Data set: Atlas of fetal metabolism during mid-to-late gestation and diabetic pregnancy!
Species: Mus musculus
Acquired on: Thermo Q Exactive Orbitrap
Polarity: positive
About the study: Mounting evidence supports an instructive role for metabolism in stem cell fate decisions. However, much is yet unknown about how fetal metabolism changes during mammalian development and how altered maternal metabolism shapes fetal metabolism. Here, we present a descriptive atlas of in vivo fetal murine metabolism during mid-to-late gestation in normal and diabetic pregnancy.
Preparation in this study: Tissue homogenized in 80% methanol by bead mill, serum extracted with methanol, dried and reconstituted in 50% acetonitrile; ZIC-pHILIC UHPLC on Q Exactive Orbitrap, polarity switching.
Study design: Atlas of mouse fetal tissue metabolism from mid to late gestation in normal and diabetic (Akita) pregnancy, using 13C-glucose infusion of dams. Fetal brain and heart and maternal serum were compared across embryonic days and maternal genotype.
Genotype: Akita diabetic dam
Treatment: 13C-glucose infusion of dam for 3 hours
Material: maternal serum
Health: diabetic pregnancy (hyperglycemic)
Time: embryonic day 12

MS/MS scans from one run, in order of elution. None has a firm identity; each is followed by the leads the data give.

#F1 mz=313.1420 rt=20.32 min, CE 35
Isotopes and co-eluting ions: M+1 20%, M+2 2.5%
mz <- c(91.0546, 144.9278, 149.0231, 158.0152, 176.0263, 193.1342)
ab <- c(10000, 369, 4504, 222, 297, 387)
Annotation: [M+H]+ of C19H20O4; probably Benzyl butyl phthalate, CCCCOC(=O)c1ccccc1C(=O)OCc1ccccc1 or a near isomer. Likely class: Benzene and substituted derivatives.
Peak formulas, by exact mass: 91.0546: C7H7+; 149.0231: C8H5O3+
Candidates for C19H20O4 [M+H]+, with the chance of each: Benzyl butyl phthalate, CCCCOC(=O)c1ccccc1C(=O)OCc1ccccc1 86%; not listed 14%

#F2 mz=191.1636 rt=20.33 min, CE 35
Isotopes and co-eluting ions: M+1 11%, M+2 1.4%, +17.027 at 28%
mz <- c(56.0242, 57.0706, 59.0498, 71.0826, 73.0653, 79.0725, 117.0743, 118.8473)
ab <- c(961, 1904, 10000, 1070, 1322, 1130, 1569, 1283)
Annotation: Likely formula C10H22O3 ([M+H]+, ion C10H23O3+).
Peak formulas, by exact mass: 57.0706: C4H9+; 59.0498: C3H7O+; 73.0653: C4H9O+

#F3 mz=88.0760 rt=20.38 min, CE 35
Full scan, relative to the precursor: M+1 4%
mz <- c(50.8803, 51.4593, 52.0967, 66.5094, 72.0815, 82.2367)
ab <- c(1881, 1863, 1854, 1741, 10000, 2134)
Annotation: Composition C4H10NO+; not identified further. A better scan would help confirm this.

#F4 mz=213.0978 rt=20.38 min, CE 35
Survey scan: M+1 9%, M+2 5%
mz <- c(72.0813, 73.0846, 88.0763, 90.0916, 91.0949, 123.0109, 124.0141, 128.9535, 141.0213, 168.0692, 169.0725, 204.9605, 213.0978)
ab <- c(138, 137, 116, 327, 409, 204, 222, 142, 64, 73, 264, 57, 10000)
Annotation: Composition C7H18NO4S+; not identified further. What was isolated is the M+1 isotope of that ion.

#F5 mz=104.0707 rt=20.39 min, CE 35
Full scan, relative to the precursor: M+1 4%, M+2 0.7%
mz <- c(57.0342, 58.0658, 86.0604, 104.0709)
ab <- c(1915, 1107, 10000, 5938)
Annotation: [M+H]+ of C4H9NO2; best candidate, uncertain: 3-aminoisobutanoic acid, CC(CN)C(=O)O.
Peak formulas, by exact mass: 57.0342: C3H5O+; 58.0658: C3H8N+; 86.0604: C4H8NO+; 104.0709: precursor
Candidates for C4H9NO2 [M+H]+, with the chance of each: 3-aminoisobutanoic acid, CC(CN)C(=O)O 62%; not listed 38%

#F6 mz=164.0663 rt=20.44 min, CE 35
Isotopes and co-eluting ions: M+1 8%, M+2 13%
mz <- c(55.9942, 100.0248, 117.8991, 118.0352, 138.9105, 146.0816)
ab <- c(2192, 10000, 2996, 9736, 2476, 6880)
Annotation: Reads as magnesium adduct ion (MgC6H10N3O+).

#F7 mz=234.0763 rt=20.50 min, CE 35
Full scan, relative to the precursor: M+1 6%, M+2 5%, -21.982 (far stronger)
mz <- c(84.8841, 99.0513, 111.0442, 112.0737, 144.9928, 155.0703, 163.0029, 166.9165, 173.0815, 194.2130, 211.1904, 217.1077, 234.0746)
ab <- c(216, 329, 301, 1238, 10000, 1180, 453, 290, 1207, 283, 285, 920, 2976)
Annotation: [M+Na]+ of C7H17NO4S; best candidate, uncertain: C[N+](C)(CCO)CCCS(=O)(=O)[O-]. Likely class: Organic sulfonic acids and derivatives.
Peak formulas, by exact mass: 112.0737: C4H11NNaO+; 144.9928: C3H6NaO3S+; 163.0029: C3H8NaO4S+; 234.0746: precursor
Candidates for C7H17NO4S [M+Na]+, with the chance of each: C[N+](C)(CCO)CCCS(=O)(=O)[O-] 59%; not listed 41%

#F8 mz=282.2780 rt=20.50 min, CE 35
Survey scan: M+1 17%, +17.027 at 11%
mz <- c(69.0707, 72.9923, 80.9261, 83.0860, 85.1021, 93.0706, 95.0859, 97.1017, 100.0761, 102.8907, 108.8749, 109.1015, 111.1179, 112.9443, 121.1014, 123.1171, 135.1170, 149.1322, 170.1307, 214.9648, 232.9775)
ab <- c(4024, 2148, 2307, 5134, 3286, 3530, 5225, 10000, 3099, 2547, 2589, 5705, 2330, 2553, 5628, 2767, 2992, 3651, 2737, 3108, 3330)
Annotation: Likely formula C18H35NO ([M+H]+, ion C18H36NO+).
Peak formulas, by exact mass: 69.0707: C5H9+; 83.0860: C6H11+; 85.1021: C6H13+; 93.0706: C7H9+; 95.0859: C7H11+; 97.1017: C7H13+; 100.0761: C5H10NO+; 109.1015: C8H13+; 111.1179: C8H15+; 121.1014: C9H13+; 123.1171: C9H15+; 135.1170: C10H15+; 149.1322: C11H17+

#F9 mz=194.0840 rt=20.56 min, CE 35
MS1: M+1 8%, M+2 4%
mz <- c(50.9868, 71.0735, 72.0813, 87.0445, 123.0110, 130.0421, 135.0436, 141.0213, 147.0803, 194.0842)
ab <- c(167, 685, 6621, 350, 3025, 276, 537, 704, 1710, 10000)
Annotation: Ion formula probably C7H16NO3S+.
Peak formulas, by exact mass: 72.0813: C4H10N+; 87.0445: C4H7O2+; 123.0110: C3H7O3S+; 194.0842: precursor

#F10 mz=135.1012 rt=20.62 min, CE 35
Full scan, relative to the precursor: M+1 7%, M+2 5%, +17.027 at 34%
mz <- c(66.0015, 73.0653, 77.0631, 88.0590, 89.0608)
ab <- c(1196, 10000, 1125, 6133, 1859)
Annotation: Likely formula C6H14O3 ([M+H]+, ion C6H15O3+).

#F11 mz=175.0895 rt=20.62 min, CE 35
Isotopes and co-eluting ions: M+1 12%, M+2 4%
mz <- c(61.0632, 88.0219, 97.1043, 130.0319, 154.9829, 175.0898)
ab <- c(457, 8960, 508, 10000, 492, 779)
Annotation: Ion formula probably C7H15N2OS+.
Peak formulas, by exact mass: 88.0219: C3H6NS+; 130.0319: C5H8NOS+; 175.0898: precursor
Candidates for C7H14N2OS [M+H]+, with the chance of each: N,N-dimethylmorpholine-4-carbothioamide, CN(C)C(=S)N1CCOCC1 10%; not listed 90%

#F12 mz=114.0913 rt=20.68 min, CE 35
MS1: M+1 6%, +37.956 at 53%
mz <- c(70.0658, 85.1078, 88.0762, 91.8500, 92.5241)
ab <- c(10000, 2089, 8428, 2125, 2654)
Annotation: Likely formula C6H11NO ([M+H]+, ion C6H12NO+).
Peak formulas, by exact mass: 70.0658: C4H8N+; 88.0762: C4H10NO+
Candidates for C6H11NO [M+H]+, with the chance of each: 2,4,5-trimethyl-2,5-dihydro-1,3-oxazole, CC1=NC(C)OC1C 26%; not listed 74%

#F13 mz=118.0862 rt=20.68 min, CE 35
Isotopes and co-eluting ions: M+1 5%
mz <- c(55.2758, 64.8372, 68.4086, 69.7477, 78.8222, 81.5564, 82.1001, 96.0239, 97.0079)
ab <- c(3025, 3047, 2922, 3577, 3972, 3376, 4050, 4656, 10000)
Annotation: Ion formula probably C5H12NO2+. Some main peaks are unassigned, so the spectrum may be mixed.

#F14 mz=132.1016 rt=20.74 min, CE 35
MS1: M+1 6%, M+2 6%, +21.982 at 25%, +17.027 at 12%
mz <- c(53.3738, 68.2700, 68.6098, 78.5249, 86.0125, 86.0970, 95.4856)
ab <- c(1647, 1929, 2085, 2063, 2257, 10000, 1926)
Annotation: Composition C6H14NO2+; not identified further. A better scan would help confirm this.

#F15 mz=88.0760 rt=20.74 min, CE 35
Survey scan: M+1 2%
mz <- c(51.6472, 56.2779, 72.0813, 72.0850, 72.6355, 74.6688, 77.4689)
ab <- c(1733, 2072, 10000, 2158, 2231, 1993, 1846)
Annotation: Composition C4H10NO+; not identified further. A better scan would help confirm this. Some main peaks are unassigned, so the spectrum may be mixed.

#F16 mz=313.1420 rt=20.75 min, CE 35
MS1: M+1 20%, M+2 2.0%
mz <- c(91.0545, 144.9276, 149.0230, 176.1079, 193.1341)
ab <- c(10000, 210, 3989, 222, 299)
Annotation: [M+H]+ of C19H20O4; probably Benzyl butyl phthalate, CCCCOC(=O)c1ccccc1C(=O)OCc1ccccc1 or a near isomer. Likely class: Benzene and substituted derivatives.
Peak formulas, by exact mass: 91.0545: C7H7+; 149.0230: C8H5O3+
Candidates for C19H20O4 [M+H]+, with the chance of each: Benzyl butyl phthalate, CCCCOC(=O)c1ccccc1C(=O)OCc1ccccc1 86%; not listed 14%
